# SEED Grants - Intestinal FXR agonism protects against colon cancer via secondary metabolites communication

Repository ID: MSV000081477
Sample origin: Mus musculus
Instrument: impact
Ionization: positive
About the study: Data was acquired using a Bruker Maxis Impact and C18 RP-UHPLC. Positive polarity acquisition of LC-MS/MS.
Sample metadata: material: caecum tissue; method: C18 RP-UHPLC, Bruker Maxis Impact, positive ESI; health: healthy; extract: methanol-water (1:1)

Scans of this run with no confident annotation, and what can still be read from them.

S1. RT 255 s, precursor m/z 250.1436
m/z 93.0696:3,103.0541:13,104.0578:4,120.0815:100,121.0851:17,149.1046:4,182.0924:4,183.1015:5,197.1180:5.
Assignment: The ion is C14H20NO3+. This scan alone may not settle the call. Estimated probability 0.93.
Annotated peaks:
- 197.1180: C11H17O3+
- 183.1015: C10H15O3+
- 120.0815: C8H10N+
- 103.0541: C8H7+

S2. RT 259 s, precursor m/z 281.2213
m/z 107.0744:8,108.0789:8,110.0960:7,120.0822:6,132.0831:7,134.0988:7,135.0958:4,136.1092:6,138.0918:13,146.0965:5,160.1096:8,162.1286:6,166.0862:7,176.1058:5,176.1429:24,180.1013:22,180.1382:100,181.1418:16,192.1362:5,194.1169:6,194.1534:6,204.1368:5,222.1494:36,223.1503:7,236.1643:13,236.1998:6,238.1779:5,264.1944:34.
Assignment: Losses from the precursor: NH3 to 264.1944, C2H7N to 236.1643, C3H9N to 222.1494. By mass alone: 138.0918 C8H12NO+, 110.0960 C7H12N+.

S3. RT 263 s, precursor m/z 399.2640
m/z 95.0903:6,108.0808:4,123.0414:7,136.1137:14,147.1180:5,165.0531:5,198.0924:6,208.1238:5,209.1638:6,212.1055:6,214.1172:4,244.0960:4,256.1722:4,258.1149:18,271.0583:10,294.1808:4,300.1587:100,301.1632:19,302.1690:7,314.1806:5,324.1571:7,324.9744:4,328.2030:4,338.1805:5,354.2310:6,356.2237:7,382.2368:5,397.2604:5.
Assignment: Likely formula C24H34N2O3 ([M+H]+, ion C24H35N2O3+). Estimated probability 0.76.
Annotated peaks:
- 382.2368: C24H32NO3+
- 300.1587: C18H22NO3+
- 244.0960: C14H14NO3+
- 209.1638: C12H21N2O+

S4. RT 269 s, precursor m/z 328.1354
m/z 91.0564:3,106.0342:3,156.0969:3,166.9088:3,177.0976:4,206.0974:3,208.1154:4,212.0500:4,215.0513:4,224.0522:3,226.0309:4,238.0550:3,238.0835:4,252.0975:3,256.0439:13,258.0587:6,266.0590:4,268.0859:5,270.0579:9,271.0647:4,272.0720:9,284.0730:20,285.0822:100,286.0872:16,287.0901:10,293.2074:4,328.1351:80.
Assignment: Formula candidates: C19H22NO2S+, score 0.45.

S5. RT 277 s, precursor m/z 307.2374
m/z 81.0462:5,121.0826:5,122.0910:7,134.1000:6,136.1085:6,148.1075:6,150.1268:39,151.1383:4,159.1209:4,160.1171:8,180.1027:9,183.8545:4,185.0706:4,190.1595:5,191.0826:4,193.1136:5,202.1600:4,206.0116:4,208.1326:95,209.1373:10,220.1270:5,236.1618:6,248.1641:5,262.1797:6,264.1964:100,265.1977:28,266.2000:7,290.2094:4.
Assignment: Likely formula C18H30N2O2 ([M+H]+, ion C18H31N2O2+). Estimated probability 0.82.
Annotated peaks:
- 264.1964: C16H26NO2+
- 262.1797: C16H24NO2+
- 248.1641: C15H22NO2+
- 208.1326: C12H18NO2+
- 190.1595: C13H20N+
- 180.1027: C10H14NO2+
- 150.1268: C10H16N+

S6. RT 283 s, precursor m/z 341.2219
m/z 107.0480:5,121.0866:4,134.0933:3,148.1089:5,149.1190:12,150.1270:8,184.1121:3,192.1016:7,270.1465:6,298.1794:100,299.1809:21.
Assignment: Ion formula probably C21H29N2O2+. Estimated probability 0.80.
Annotated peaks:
- 298.1794: C19H24NO2+
- 192.1016: C11H14NO2+
- 150.1270: C10H16N+
- 149.1190: C10H15N+•
Ranked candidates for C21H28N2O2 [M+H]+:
- Ibogaline, CCC1CC2CC3c4[nH]c5cc(OC)c(OC)cc5c4CCN(C2)C13 10%
- something else 90%

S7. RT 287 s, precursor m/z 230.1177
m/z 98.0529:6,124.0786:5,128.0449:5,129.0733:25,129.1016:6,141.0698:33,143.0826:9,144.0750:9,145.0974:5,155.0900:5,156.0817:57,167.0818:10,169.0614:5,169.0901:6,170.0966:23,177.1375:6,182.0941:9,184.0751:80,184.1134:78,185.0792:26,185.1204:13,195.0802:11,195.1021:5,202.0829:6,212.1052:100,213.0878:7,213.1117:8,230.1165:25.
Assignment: Losses from the precursor: H2O + NH3 to 195.0802, CH2O2 to 184.1134, C2H6O to 184.0751, C2H4O2 to 170.0966. By mass alone: 170.0966 C12H12N+, 141.0698 C11H9+.

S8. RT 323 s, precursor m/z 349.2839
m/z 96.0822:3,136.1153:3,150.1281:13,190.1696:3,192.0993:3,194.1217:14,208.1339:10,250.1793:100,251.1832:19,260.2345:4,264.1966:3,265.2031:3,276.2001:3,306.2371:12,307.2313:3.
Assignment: Ion formula probably C21H37N2O2+. Estimated probability 0.65.
Annotated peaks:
- 250.1793: C15H24NO2+
- 208.1339: C12H18NO2+
- 150.1281: C10H16N+
Ranked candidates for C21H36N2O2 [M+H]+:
- CC1CCCN(C(=O)CC2(CC(=O)N3CCCC(C)C3)CCCC2)C1 15%
- something else 85%

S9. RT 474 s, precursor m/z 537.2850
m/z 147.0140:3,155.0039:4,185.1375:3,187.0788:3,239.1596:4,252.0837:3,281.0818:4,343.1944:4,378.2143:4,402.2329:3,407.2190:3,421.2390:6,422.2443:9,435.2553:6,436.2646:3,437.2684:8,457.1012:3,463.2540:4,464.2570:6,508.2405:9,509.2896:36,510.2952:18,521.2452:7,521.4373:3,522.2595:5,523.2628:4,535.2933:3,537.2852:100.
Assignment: Ion formula probably C33H37N4O3+. Likely class: Tetrapyrroles and derivatives. Estimated probability 0.58.
Annotated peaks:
- 537.2852: C33H37N4O3+ (precursor)
- 509.2896: C32H37N4O2+
- 437.2684: C29H33N4+
- 436.2646: C31H34NO+
- 422.2443: C25H32N3O3+
- 421.2390: C28H29N4+
